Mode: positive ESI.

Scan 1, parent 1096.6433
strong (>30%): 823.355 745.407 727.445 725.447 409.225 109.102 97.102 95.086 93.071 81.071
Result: Low-mass fragments fit 109.102 C8H13+, 97.102 C7H13+, 95.086 C7H11+, 93.071 C7H9+, 81.071 C6H9+. It comes off at 889 s.

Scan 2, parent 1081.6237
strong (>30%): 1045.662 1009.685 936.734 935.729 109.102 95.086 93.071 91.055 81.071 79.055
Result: Low-mass fragments fit 109.102 C8H13+, 95.086 C7H11+, 93.071 C7H9+, 91.055 C7H7+, 81.071 C6H9+, 79.055 C6H7+. Commonly read as 91.055 (benzyl or tropylium), though other structures fit. It comes off at 883 s.

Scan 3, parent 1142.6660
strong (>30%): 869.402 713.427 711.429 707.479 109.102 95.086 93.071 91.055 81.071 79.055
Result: Low-mass fragments fit 109.102 C8H13+, 95.086 C7H11+, 93.071 C7H9+, 91.055 C7H7+, 81.071 C6H9+, 79.055 C6H7+. Commonly read as 91.055 (benzyl or tropylium), though other structures fit. It comes off at 885 s.

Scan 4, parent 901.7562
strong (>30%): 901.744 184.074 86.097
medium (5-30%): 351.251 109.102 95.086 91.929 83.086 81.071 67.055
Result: Low-mass fragments fit 109.102 C8H13+, 95.086 C7H11+, 86.097 C5H12N+, 83.086 C6H11+, 81.071 C6H9+, 67.055 C5H7+. It comes off at 888 s.

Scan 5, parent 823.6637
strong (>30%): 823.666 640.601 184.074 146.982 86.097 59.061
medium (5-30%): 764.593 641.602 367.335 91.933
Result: Best ion formula, uncertain: C46H93N2NaO6P+. It comes off at 882 s.
Peaks: 59.061: C2H7N2+; 86.097: C5H12N+; 764.593: C43H84NNaO6P+ (loss of C3H9N); 823.666: C46H93N2NaO6P+ precursor

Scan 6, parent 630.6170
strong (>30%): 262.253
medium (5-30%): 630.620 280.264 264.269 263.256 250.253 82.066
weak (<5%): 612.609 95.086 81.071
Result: Probably Cer 42:2;O2, C42H81NO3, as [M+H-H2O]+. It comes off at 883 s.
Peaks: 81.071: C6H9+; 82.066: C5H8N+; 250.253: C17H32N+; 262.253: C18H32N+; 264.269: C18H34N+; 280.264: C18H34NO+; 630.620: C42H80NO2+ precursor

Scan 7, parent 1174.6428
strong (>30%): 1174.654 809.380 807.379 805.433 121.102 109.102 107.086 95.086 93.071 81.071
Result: Low-mass fragments fit 121.102 C9H13+, 109.102 C8H13+, 107.086 C8H11+, 95.086 C7H11+, 93.071 C7H9+, 81.071 C6H9+. It comes off at 890 s.

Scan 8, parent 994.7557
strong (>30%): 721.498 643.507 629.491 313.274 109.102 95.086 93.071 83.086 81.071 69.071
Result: Low-mass fragments fit 109.102 C8H13+, 95.086 C7H11+, 93.071 C7H9+, 83.086 C6H11+, 81.071 C6H9+, 69.071 C5H9+. It comes off at 882 s.

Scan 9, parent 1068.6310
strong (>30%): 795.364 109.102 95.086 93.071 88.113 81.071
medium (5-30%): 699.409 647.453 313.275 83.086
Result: Low-mass fragments fit 109.102 C8H13+, 95.086 C7H11+, 93.071 C7H9+, 88.113 C5H14N+, 83.086 C6H11+, 81.071 C6H9+. It comes off at 888 s.

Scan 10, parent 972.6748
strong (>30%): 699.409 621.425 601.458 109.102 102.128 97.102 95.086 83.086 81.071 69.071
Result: Low-mass fragments fit 109.102 C8H13+, 102.128 C6H16N+, 97.102 C7H13+, 95.086 C7H11+, 83.086 C6H11+, 81.071 C6H9+, 69.071 C5H9+. It comes off at 884 s.

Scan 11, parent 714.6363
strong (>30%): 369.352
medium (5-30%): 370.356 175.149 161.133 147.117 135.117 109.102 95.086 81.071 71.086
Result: Best ion formula, uncertain: C46H84NO4+. It comes off at 885 s.
Peaks: 71.086: C5H11+; 81.071: C6H9+; 95.086: C7H11+; 109.102: C8H13+; 135.117: C10H15+; 147.117: C11H15+; 161.133: C12H17+; 175.149: C13H19+; 369.352: C27H45+

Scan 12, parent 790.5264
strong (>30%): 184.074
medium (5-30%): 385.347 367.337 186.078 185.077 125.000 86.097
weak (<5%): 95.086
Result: Best ion formula, uncertain: C41H77NO11P+. It comes off at 884 s.
Chance of each structure for C41H77NO11P [M+H]+: CCCCCCCCCCCCCCC(=O)OCC(COP(=O)(O)OCC[N+](C)(C)C)OC(=O)CC=CCC1C(O)CC(O)C1C=CC(O)CCCCC: 10%; CCCCCCCCCCCCCCC(=O)OC(COC(=O)CC=CCC1C(O)CC(O)C1C=CC(O)CCCCC)COP(=O)(O)OCC[N+](C)(C)C: 8%; CCCCCCCCCCCCCCCC(=O)OCC(COP(=O)(O)OCC[N+](C)(C)C)OC(=O)CCCCCCCC(C=CC=O)OC1CCCCO1: 5%; none of these: 77%
Peaks: 86.097: C5H12N+; 125.000: C2H6O4P+; 184.074: C5H15NO4P+; 367.337: C27H43+; 385.347: C27H45O+

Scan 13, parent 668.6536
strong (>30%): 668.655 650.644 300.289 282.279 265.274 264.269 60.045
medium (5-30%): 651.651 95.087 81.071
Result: Probably Cer 42:0;O3, C42H85NO4, as [M+H]+. It comes off at 890 s.
Peaks: 60.045: C2H6NO+; 81.071: C6H9+; 95.087: C7H11+; 264.269: C18H34N+; 282.279: C18H36NO+; 300.289: C18H38NO2+; 650.644: C42H84NO3+ (loss of H2O); 668.655: C42H86NO4+ precursor

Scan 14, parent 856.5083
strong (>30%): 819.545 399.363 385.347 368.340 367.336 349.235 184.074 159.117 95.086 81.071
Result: Low-mass fragments fit 95.086 C7H11+, 81.071 C6H9+. It comes off at 886 s.

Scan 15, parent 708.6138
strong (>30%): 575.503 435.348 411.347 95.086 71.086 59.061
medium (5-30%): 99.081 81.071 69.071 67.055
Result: Ion formula C43H82NO6+; adduct and structure open. Class: Glycerolipids. It comes off at 884 s.
Peaks: 67.055: C5H7+; 69.071: C5H9+; 71.086: C5H11+; 81.071: C6H9+; 95.086: C7H11+; 99.081: C6H11O+; 411.347: C25H47O4+; 435.348: C27H47O4+; 575.503: C37H67O4+

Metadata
Source: Homo sapiens
Acquired on: Q-Exactive
Preparation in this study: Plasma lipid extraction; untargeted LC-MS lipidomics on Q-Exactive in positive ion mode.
Method: positive mode LC-MS, Q-Exactive
Clinical group: early-stage lung cancer
Material: plasma
Dataset: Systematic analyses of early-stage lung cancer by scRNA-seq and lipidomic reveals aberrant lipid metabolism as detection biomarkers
